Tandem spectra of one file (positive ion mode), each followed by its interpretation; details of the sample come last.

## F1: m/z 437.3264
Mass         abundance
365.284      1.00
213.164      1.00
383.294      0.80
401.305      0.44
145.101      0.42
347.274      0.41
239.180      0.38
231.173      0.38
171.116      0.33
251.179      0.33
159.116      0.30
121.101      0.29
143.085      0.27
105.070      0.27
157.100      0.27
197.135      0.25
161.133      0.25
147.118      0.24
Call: Likely formula C26H44O5 ([M+H]+, ion C26H45O5+). Class: Steroids and steroid derivatives. Observed at 3.3 min.
Peak formulas, by exact mass: m/z 105.070 C8H9+; m/z 121.101 C9H13+; m/z 143.085 C11H11+; m/z 145.101 C11H13+; m/z 159.116 C12H15+; m/z 161.133 C12H17+; m/z 213.164 C16H21+; m/z 239.180 C18H23+; m/z 347.274 C26H35+ (loss of H10O5); m/z 365.284 C26H37O+ (loss of H8O4); m/z 383.294 C26H39O2+ (loss of 3 H2O); m/z 401.305 C26H41O3+ (loss of 2 H2O)

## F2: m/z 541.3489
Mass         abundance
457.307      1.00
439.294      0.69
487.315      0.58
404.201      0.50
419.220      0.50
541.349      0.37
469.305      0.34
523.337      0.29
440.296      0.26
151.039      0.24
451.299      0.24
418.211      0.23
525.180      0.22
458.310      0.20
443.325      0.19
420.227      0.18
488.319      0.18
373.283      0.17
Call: Likely formula C28H48N2O8 ([M+H]+, ion C28H49N2O8+). Observed at 3.2 min.
Peak formulas, by exact mass: m/z 151.039 C8H7O3+; m/z 439.294 C27H39N2O3+; m/z 457.307 C27H41N2O4+ (loss of CH8O4); m/z 469.305 C25H43NO7+•; m/z 487.315 C25H45NO8+•; m/z 523.337 C28H47N2O7+ (loss of H2O); m/z 541.349 precursor

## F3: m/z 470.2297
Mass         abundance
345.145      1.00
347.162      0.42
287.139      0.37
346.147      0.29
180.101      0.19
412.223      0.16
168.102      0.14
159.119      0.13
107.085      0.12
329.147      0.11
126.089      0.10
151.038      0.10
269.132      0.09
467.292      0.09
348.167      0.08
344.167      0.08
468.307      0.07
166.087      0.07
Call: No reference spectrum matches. No confident formula. Observed at 3.0 min.

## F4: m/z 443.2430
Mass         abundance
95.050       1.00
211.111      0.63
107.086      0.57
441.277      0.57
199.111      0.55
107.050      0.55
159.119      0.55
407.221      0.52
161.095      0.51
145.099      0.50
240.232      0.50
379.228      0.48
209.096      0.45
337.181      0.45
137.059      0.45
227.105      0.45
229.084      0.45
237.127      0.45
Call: Composition C26H35O6+; not identified further. Observed at 3.6 min.

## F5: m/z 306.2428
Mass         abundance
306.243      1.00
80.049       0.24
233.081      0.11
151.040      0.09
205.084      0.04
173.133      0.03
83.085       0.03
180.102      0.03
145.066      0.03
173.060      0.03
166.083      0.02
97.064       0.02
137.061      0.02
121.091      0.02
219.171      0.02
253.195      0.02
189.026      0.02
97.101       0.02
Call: Ion formula probably C19H32NO2+. Observed at 3.2 min.
Peak formulas, by exact mass: m/z 80.049 C5H6N+; m/z 83.085 C6H11+; m/z 97.101 C7H13+; m/z 173.133 C13H17+; m/z 180.102 C10H14NO2+; m/z 253.195 C19H25+ (loss of 2 H2O + NH3); m/z 306.243 precursor

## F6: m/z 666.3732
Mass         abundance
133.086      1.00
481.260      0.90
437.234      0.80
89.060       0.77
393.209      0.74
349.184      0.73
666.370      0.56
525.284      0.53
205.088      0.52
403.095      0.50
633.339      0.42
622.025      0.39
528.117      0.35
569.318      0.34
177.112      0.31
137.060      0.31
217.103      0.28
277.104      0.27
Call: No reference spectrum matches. No confident formula. By mass alone: 137.060 C8H9O2+, 133.086 C6H13O3+, 89.060 C4H9O2+. Often a marker: 133.086 (polyethylene glycol unit), 89.060 (polyethylene glycol unit); isomers are possible. Observed at 2.8 min.

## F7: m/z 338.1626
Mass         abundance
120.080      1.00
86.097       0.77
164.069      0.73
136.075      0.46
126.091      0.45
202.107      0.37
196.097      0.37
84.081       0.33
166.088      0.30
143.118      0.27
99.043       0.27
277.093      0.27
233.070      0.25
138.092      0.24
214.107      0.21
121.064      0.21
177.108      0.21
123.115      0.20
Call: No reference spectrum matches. No confident formula. By mass alone: 143.118 C7H15N2O+, 86.097 C5H12N+, 84.081 C5H10N+. Often a marker: 86.097 (leucine or isoleucine immonium), 84.081 (lysine or pipecolate immonium); isomers are possible. Observed at 2.7 min.

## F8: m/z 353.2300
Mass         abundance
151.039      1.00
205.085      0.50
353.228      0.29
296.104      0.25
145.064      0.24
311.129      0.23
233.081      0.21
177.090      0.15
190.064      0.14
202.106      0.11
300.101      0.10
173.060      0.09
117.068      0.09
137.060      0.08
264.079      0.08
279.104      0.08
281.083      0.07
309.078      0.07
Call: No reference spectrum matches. No confident formula. By mass alone: 137.060 C8H9O2+. Observed at 3.2 min.

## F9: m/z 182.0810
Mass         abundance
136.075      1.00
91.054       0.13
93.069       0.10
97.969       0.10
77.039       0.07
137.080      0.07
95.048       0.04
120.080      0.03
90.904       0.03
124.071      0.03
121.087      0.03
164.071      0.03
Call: Likely formula C9H11NO3 ([M+H]+, ion C9H12NO3+). Observed at 2.7 min.
Peak formulas, by exact mass: m/z 77.039 C6H5+; m/z 91.054 C7H7+ (loss of C2H5NO3); m/z 93.069 C7H9+ (loss of C2H3NO3); m/z 136.075 C8H10NO+ (loss of CH2O2)

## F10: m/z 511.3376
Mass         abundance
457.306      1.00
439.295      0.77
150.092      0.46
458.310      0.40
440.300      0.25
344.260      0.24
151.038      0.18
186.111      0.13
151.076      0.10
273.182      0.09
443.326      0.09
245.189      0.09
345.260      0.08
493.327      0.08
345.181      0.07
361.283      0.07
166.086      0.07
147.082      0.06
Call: Likely formula C27H46N2O7 ([M+H]+, ion C27H47N2O7+). Observed at 3.3 min.
Peak formulas, by exact mass: m/z 150.092 C9H12NO+; m/z 151.038 C8H7O3+; m/z 151.076 C9H11O2+; m/z 166.086 C9H12NO2+; m/z 273.182 C13H25N2O4+; m/z 439.295 C27H39N2O3+ (loss of H8O4); m/z 457.306 C27H41N2O4+ (loss of 3 H2O); m/z 493.327 C27H45N2O6+ (loss of H2O)

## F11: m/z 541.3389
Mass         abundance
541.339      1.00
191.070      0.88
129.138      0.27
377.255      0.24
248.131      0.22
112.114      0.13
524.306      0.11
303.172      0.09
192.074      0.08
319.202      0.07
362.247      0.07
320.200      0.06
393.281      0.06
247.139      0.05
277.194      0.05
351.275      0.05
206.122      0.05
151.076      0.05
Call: Likely formula C30H44N4O5 ([M+H]+, ion C30H45N4O5+). Observed at 2.4 min.
Peak formulas, by exact mass: m/z 129.138 C7H17N2+; m/z 151.076 C9H11O2+; m/z 191.070 C11H11O3+; m/z 247.139 C9H19N4O4+; m/z 248.131 C17H16N2+•; m/z 277.194 C21H25+; m/z 319.202 C18H27N2O3+; m/z 320.200 C22H26NO+; m/z 351.275 C19H35N4O2+; m/z 377.255 C20H33N4O3+; m/z 541.339 precursor

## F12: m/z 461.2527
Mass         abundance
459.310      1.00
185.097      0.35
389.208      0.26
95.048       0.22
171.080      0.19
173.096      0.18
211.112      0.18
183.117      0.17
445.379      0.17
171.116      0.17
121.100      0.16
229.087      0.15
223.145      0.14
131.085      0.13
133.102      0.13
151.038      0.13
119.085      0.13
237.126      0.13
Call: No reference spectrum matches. No confident formula. By mass alone: 171.116 C13H15+, 171.080 C12H11O+, 131.085 C10H11+, 119.085 C9H11+. Observed at 3.3 min.

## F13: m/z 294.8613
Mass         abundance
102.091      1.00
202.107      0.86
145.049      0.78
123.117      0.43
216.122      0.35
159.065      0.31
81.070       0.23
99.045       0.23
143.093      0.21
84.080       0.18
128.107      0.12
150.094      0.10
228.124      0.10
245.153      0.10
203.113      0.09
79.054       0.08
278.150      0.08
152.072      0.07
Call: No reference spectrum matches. No confident formula. By mass alone: 81.070 C6H9+, 79.054 C6H7+. Observed at 2.6 min.

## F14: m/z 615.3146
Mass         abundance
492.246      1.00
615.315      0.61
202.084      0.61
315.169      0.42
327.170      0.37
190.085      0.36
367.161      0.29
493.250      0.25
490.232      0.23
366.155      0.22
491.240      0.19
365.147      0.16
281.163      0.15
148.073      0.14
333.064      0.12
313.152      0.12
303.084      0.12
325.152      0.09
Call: Tentatively Urobilinogen, CCC1=C(C)C(Cc2[nH]c(Cc3[nH]c(CC4NC(=O)C(C)=C4CC)c(C)c3CCC(=O)O)c(CCC(=O)O)c2C)NC1=O (C33H44N4O6, [M+Na]+). Class: Tetrapyrroles and derivatives. Observed at 2.9 min.
Chance of each structure for C33H44N4O6 [M+Na]+: Urobilinogen, CCC1=C(C)C(Cc2[nH]c(Cc3[nH]c(CC4NC(=O)C(C)=C4CC)c(C)c3CCC(=O)O)c(CCC(=O)O)c2C)NC1=O 0.52; CCC1=C(C)C(Cc2[nH]c(Cc3[nH]c(CC4NC(=O)C(CC)=C4C)c(C)c3CCC(=O)O)c(CCC(=O)O)c2C)NC1=O 0.07; something else 0.41
Peak formulas, by exact mass: m/z 148.073 C7H11NNaO+; m/z 190.085 C9H13NNaO2+; m/z 202.084 C10H13NNaO2+; m/z 281.163 C16H22N2NaO+; m/z 303.084 C14H16NaO6+; m/z 315.169 C16H24N2NaO3+; m/z 325.152 C17H22N2NaO3+; m/z 327.170 C19H23N2O3+; m/z 365.147 C19H22N2NaO4+; m/z 366.155 C19H23N2NaO4+•; m/z 367.161 C16H23N4O6+; m/z 490.232 C26H33N3NaO5+; m/z 491.240 C28H36NaO6+; m/z 492.246 C26H35N3NaO5+; m/z 615.315 precursor

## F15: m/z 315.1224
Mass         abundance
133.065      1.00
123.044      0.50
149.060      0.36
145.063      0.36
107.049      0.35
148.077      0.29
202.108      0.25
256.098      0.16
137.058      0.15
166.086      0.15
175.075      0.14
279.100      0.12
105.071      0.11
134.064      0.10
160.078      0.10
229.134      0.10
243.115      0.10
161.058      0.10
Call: Likely formula C18H18O5 ([M+H]+, ion C18H19O5+). A better scan would help confirm this. Observed at 2.9 min.
Chance of each structure for C18H18O5 [M+H]+: 5-Hydroxyenterolactone, O=C1OCC(Cc2cccc(O)c2)C1Cc1cc(O)cc(O)c1 0.19; 4'-Hydroxyenterolactone, O=C1OCC(Cc2ccc(O)c(O)c2)C1Cc1cccc(O)c1 0.07; 4-Hydroxyenterolactone, O=C1OCC(Cc2cccc(O)c2)C1Cc1ccc(O)c(O)c1 0.06; 6'-Hydroxyenterolactone, O=C1OCC(Cc2cc(O)ccc2O)C1Cc1cccc(O)c1 0.03; 6-Hydroxyenterolactone, O=C1OCC(Cc2cccc(O)c2)C1Cc1cc(O)ccc1O 0.03; something else 0.62
Peak formulas, by exact mass: m/z 105.071 C8H9+; m/z 107.049 C7H7O+; m/z 123.044 C7H7O2+; m/z 133.065 C9H9O+; m/z 149.060 C9H9O2+; m/z 175.075 C11H11O2+
